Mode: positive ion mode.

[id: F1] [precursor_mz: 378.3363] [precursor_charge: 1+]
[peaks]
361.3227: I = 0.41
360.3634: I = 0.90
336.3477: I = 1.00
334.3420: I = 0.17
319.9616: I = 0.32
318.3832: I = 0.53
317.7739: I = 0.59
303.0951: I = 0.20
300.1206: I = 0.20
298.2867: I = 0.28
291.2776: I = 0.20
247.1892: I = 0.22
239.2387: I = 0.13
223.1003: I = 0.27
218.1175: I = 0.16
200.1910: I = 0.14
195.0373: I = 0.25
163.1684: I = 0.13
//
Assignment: Best ion formula, uncertain: C22H45NNaO2+. This ion alone may not settle the call. Much of the strong signal is not assigned to this ion. tR 1966 s.

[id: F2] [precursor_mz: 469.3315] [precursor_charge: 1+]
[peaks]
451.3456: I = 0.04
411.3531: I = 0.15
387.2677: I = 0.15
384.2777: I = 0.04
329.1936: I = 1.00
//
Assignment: Best ion formula, uncertain: C28H46NaO4+. A better scan would help confirm this. Much of the strong signal is not assigned to this ion. tR 1964 s.

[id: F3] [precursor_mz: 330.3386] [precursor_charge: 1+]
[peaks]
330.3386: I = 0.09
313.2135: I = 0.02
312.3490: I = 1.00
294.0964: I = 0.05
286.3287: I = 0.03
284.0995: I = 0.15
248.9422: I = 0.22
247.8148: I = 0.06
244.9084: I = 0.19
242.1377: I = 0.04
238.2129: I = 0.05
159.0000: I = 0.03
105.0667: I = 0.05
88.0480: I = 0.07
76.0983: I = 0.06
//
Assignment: Best ion formula, uncertain: C20H44NO2+. A better scan would help confirm this. Much of the strong signal is not assigned to this ion. tR 1963 s.

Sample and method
Species: Homo sapiens
Instrument: LTQ Orbitrap Velos
Preparation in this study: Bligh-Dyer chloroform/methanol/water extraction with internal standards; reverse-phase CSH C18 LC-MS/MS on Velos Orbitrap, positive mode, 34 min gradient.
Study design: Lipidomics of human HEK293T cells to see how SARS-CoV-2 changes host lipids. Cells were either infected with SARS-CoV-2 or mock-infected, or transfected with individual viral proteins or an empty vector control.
Time: 48 h
Strain: HEK293T
Material: cells
Study: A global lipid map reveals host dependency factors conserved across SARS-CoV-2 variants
